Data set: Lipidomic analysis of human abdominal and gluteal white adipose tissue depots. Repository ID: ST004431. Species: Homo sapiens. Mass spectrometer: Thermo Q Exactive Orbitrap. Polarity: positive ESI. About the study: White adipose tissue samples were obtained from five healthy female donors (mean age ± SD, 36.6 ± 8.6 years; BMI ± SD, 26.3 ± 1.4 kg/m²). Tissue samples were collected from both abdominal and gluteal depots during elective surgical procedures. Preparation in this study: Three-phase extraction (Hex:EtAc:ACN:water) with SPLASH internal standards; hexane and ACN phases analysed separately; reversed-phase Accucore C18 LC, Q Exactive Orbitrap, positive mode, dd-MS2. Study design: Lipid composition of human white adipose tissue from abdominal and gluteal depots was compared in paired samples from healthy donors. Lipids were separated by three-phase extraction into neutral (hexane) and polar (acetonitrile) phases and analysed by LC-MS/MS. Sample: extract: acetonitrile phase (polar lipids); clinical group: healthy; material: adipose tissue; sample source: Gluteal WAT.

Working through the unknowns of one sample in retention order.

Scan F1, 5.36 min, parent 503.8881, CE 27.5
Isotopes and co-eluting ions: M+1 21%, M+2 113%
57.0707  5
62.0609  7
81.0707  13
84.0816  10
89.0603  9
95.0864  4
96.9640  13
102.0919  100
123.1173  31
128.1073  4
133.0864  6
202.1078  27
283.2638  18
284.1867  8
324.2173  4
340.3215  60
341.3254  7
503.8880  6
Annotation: By mass alone: 133.0864 C6H13O3+, 123.1173 C9H15+, 102.0919 C5H12NO+, 89.0603 C4H9O2+, 84.0816 C5H10N+, 81.0707 C6H9+.

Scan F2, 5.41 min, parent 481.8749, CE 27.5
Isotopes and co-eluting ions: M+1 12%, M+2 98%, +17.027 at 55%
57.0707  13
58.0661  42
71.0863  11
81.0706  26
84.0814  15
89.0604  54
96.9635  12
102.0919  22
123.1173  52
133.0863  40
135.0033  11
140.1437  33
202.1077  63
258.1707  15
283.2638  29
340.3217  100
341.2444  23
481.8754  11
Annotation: By mass alone: 140.1437 C9H18N+, 133.0863 C6H13O3+, 123.1173 C9H15+, 102.0919 C5H12NO+, 89.0604 C4H9O2+, 84.0814 C5H10N+, 81.0706 C6H9+, 71.0863 C5H11+. Often a marker: 133.0863 (polyethylene glycol unit), 89.0604 (polyethylene glycol unit), 84.0814 (lysine or pipecolate immonium); isomers are possible.

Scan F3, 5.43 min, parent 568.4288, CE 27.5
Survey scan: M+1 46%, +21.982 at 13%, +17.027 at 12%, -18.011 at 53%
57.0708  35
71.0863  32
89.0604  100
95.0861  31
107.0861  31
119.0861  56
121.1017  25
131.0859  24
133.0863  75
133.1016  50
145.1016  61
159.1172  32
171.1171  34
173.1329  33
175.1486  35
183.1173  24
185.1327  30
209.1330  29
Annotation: By mass alone: 173.1329 C13H17+, 171.1171 C13H15+, 159.1172 C12H15+, 145.1016 C11H13+, 133.1016 C10H13+, 133.0863 C6H13O3+, 131.0859 C10H11+, 121.1017 C9H13+, 119.0861 C9H11+, 107.0861 C8H11+, 95.0861 C7H11+, 89.0604 C4H9O2+. Often a marker: 133.0863 (polyethylene glycol unit), 89.0604 (polyethylene glycol unit); isomers are possible.

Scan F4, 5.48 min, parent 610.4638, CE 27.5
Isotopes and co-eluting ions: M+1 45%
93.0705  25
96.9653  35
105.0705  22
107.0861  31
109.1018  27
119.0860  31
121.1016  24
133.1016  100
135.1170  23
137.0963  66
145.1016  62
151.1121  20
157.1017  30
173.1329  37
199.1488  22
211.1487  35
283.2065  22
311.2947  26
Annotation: Ranked ion formulas (unconfirmed): C42H60NO2+, score 0.84. Assuming C42H60NO2+: fragment formulas: 311.2947 C20H39O2+, 283.2065 C20H27O+, 211.1487 C16H19+, 199.1488 C15H19+, 173.1329 C13H17+, 157.1017 C12H13+, 151.1121 C10H15O+, 145.1016 C11H13+, 137.0963 C9H13O+, 135.1170 C10H15+, 133.1016 C10H13+, 121.1016 C9H13+, 119.0860 C9H11+, 109.1018 C8H13+, 107.0861 C8H11+, 105.0705 C8H9+, 93.0705 C7H9+.

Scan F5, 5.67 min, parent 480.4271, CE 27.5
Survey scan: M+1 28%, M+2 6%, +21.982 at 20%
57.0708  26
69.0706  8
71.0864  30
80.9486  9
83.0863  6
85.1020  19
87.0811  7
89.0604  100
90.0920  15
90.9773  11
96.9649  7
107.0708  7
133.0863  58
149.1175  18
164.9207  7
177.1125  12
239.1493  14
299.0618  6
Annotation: Best ion formula, uncertain: C26H58NO6+. This scan alone may not settle the call.
Candidates for C26H54O6 [M+NH4]+, with the chance of each: 2-[2-[2-[2-(2-hexadecoxyethoxy)ethoxy]ethoxy]ethoxy]ethanol, CCCCCCCCCCCCCCCCOCCOCCOCCOCCOCCO: 0.25 | not listed: 0.75
Peaks: m/z 239.1493 C10H23O6+ | m/z 149.1175 C7H17O3+ | m/z 107.0708 C4H11O3+ | m/z 87.0811 C5H11O+ | m/z 85.1020 C6H13+ | m/z 83.0863 C6H11+ | m/z 71.0864 C5H11+ | m/z 69.0706 C5H9+ | m/z 57.0708 C4H9+

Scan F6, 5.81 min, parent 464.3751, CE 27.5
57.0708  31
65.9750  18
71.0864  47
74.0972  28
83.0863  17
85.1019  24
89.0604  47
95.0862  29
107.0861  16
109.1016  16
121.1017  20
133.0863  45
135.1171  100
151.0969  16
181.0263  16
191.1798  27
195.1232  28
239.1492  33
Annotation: By mass alone: 151.0969 C6H15O4+, 135.1171 C10H15+, 133.0863 C6H13O3+, 121.1017 C9H13+, 109.1016 C8H13+, 107.0861 C8H11+, 95.0862 C7H11+, 89.0604 C4H9O2+, 85.1019 C6H13+, 83.0863 C6H11+, 74.0972 C4H12N+. Often a marker: 133.0863 (polyethylene glycol unit), 89.0604 (polyethylene glycol unit); isomers are possible. The spectrum may be mixed.

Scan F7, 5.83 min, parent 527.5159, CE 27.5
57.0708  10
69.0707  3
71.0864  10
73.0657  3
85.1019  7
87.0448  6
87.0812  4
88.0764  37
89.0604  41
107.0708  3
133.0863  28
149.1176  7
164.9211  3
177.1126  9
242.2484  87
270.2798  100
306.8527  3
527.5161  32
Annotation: By mass alone: 149.1176 C7H17O3+, 133.0863 C6H13O3+, 89.0604 C4H9O2+, 88.0764 C4H10NO+, 87.0448 C4H7O2+, 85.1019 C6H13+. Often a marker: 133.0863 (polyethylene glycol unit), 89.0604 (polyethylene glycol unit); isomers are possible. The spectrum may be mixed.

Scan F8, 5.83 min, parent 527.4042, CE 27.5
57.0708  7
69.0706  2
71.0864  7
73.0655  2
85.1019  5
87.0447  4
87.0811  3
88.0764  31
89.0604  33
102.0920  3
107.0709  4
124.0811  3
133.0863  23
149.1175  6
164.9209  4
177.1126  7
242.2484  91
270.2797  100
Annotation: Likely multiply charged ion. Another ion of the same compound would help confirm this. The spectrum may be mixed.

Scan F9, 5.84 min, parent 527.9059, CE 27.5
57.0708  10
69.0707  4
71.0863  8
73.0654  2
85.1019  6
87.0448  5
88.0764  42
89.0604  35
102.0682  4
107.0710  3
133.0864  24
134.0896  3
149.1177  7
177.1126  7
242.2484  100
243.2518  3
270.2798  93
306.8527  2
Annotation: By mass alone: 149.1177 C7H17O3+, 133.0864 C6H13O3+, 89.0604 C4H9O2+, 88.0764 C4H10NO+, 87.0448 C4H7O2+, 85.1019 C6H13+. Often a marker: 133.0864 (polyethylene glycol unit), 89.0604 (polyethylene glycol unit); isomers are possible. The spectrum may be mixed.

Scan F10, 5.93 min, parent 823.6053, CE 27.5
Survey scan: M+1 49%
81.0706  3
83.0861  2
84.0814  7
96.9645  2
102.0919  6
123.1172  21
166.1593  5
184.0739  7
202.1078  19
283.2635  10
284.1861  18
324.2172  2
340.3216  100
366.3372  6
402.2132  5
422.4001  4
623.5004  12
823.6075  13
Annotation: By mass alone: 123.1172 C9H15+, 102.0919 C5H12NO+, 84.0814 C5H10N+.

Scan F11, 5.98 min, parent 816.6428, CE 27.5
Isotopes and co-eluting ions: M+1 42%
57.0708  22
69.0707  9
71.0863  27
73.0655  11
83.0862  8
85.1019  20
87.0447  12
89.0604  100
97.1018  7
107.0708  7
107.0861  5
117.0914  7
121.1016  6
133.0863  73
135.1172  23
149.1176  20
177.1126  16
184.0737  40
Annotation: By mass alone: 149.1176 C7H17O3+, 135.1172 C10H15+, 133.0863 C6H13O3+, 121.1016 C9H13+, 117.0914 C6H13O2+, 107.0708 C4H11O3+, 97.1018 C7H13+, 89.0604 C4H9O2+, 87.0447 C4H7O2+, 85.1019 C6H13+, 83.0862 C6H11+, 73.0655 C4H9O+, 71.0863 C5H11+, 69.0707 C5H9+. Often a marker: 133.0863 (polyethylene glycol unit), 89.0604 (polyethylene glycol unit); isomers are possible.

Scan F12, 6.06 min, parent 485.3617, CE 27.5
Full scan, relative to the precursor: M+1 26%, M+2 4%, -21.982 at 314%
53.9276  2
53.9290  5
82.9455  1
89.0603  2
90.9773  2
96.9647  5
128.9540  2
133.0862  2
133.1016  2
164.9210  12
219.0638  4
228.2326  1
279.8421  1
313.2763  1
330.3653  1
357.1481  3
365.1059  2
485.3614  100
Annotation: The ion is C29H50NaO4+. Another ion of the same compound would help confirm this.

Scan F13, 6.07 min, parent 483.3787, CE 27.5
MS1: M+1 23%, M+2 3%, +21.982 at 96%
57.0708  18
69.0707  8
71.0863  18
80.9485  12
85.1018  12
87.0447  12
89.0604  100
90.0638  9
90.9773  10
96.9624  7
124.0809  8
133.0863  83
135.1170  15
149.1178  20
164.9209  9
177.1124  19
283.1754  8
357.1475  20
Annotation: By mass alone: 149.1178 C7H17O3+, 135.1170 C10H15+, 133.0863 C6H13O3+, 89.0604 C4H9O2+, 87.0447 C4H7O2+, 85.1018 C6H13+, 71.0863 C5H11+, 69.0707 C5H9+. Often a marker: 133.0863 (polyethylene glycol unit), 89.0604 (polyethylene glycol unit); isomers are possible.

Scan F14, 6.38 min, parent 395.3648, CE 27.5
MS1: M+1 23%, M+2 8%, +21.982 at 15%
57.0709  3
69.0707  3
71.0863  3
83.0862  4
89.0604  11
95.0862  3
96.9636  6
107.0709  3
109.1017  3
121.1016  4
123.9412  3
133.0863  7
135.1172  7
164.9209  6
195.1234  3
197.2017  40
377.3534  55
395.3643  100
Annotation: Best ion formula, uncertain: C24H47N2O2+.
Candidates for C24H46N2O2 [M+H]+, with the chance of each: 1,14-diazacyclohexacosane-2,15-dione, O=C1CCCCCCCCCCCNC(=O)CCCCCCCCCCCN1: 0.35 | not listed: 0.65
Peaks: m/z 395.3643 precursor | m/z 377.3534 C24H45N2O+ (H2O lost) | m/z 197.2017 C12H25N2+ | m/z 135.1172 C10H15+ | m/z 121.1016 C9H13+ | m/z 109.1017 C8H13+ | m/z 95.0862 C7H11+ | m/z 83.0862 C6H11+ | m/z 71.0863 C5H11+ | m/z 69.0707 C5H9+ | m/z 57.0709 C4H9+

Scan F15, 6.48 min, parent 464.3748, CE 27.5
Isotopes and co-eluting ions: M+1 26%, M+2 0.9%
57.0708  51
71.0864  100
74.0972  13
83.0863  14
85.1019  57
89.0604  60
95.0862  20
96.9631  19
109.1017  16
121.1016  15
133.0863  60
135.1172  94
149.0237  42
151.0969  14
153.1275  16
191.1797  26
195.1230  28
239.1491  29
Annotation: By mass alone: 153.1275 C10H17O+, 151.0969 C6H15O4+, 135.1172 C10H15+, 133.0863 C6H13O3+, 121.1016 C9H13+, 109.1017 C8H13+, 95.0862 C7H11+, 89.0604 C4H9O2+, 85.1019 C6H13+, 83.0863 C6H11+, 74.0972 C4H12N+. Often a marker: 133.0863 (polyethylene glycol unit), 89.0604 (polyethylene glycol unit); isomers are possible.

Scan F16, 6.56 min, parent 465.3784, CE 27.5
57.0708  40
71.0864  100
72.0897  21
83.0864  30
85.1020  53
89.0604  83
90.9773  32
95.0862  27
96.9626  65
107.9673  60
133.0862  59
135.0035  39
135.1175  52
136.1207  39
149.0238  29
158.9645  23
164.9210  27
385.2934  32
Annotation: By mass alone: 135.1175 C10H15+, 133.0862 C6H13O3+, 95.0862 C7H11+, 89.0604 C4H9O2+, 85.1020 C6H13+. Often a marker: 133.0862 (polyethylene glycol unit), 89.0604 (polyethylene glycol unit); isomers are possible. The spectrum may be mixed.

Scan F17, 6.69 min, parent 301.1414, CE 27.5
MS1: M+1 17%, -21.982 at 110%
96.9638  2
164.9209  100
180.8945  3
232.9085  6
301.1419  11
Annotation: The ion is C16H22NaO4+. Another ion of the same compound would help confirm this. Some main peaks are unassigned, so the spectrum may be mixed.

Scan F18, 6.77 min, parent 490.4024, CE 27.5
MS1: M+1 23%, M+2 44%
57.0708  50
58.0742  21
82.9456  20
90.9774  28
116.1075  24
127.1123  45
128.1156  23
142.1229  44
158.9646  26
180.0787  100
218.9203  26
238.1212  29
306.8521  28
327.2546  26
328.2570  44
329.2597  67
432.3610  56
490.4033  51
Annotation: Best ion formula, uncertain: C27H54NO6+. The selected precursor is its M+2 isotope peak.

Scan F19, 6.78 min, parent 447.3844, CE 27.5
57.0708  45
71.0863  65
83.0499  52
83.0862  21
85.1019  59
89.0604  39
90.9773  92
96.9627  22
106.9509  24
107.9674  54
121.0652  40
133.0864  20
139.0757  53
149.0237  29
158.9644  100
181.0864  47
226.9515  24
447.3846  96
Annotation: Best ion formula, uncertain: C29H51O3+. The spectrum may be mixed.
Candidates for C29H50O3 [M+H]+, with the chance of each: CC1=C(C)C(=O)C2(CCC(C)CCCC(C)CCCC(C)CCCC(C)C)OC2(C)C1=O: 0.15 | Tocopherylquinone, CC1=C(C)C(=O)C(CCC(C)(O)CCCC(C)CCCC(C)CCCC(C)C)=C(C)C1=O: 0.10 | CC1=C(C)C2=C(CCC(C)(CCCC(C)CCCC(C)CCCC(C)C)O2)C(C)(O)C1=O: 0.08 | CC1=C(C)C(C)(O)C(=O)C2=C1OC(C)(CCCC(C)CCCC(C)CCCC(C)C)CC2: 0.04 | not listed: 0.63
Peaks: m/z 447.3846 precursor | m/z 181.0864 C10H13O3+ | m/z 139.0757 C8H11O2+ | m/z 121.0652 C8H9O+ | m/z 85.1019 C6H13+ | m/z 83.0862 C6H11+ | m/z 83.0499 C5H7O+ | m/z 71.0863 C5H11+ | m/z 57.0708 C4H9+

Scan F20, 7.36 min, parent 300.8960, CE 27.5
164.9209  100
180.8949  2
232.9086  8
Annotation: Likely inorganic or metal-containing ion. The spectrum may be mixed.

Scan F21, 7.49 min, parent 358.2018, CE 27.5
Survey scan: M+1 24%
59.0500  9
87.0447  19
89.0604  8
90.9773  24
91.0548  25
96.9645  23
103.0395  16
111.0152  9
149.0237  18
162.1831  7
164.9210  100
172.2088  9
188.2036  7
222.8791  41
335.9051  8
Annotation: Best ion formula, uncertain: C21H28NO4+. This scan alone may not settle the call.

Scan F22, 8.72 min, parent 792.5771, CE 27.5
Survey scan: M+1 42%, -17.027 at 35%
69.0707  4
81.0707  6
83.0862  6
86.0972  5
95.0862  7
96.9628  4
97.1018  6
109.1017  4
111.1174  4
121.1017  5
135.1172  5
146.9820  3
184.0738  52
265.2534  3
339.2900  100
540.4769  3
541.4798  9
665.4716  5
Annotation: Best ion formula, uncertain: C42H83NO10P+.
Peaks: m/z 339.2900 C21H39O3+ | m/z 184.0738 C5H15NO4P+ | m/z 135.1172 C10H15+ | m/z 121.1017 C9H13+ | m/z 97.1018 C7H13+ | m/z 95.0862 C7H11+ | m/z 83.0862 C6H11+ | m/z 81.0707 C6H9+ | m/z 69.0707 C5H9+

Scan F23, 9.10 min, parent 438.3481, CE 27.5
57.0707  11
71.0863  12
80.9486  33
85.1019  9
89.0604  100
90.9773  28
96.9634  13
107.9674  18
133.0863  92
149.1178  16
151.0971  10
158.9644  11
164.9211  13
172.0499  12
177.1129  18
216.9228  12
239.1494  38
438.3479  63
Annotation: By mass alone: 151.0971 C6H15O4+, 149.1178 C7H17O3+, 133.0863 C6H13O3+, 89.0604 C4H9O2+, 85.1019 C6H13+. Often a marker: 133.0863 (polyethylene glycol unit), 89.0604 (polyethylene glycol unit); isomers are possible. The spectrum may be mixed.

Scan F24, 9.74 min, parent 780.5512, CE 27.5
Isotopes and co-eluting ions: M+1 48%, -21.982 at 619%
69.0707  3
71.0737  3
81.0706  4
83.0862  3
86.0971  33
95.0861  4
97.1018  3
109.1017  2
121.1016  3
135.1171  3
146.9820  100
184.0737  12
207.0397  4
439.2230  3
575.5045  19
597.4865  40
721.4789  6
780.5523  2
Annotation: Best ion formula, uncertain: C42H80NNaO8P+. Likely class: Glycerophospholipids.
Peaks: m/z 780.5523 precursor | m/z 721.4789 C39H71NaO8P+ (C3H9N lost) | m/z 207.0397 C5H13NaO5P+ | m/z 146.9820 C2H5NaO4P+ | m/z 86.0971 C5H12N+

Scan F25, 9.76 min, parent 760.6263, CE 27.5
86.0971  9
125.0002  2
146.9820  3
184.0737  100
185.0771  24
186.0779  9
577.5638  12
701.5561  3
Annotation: Probably PC O-35:1, C43H86NO7P, as [M+H]+. The spectrum may be mixed.
Peaks: m/z 184.0737 C5H15NO4P+ | m/z 86.0971 C5H12N+
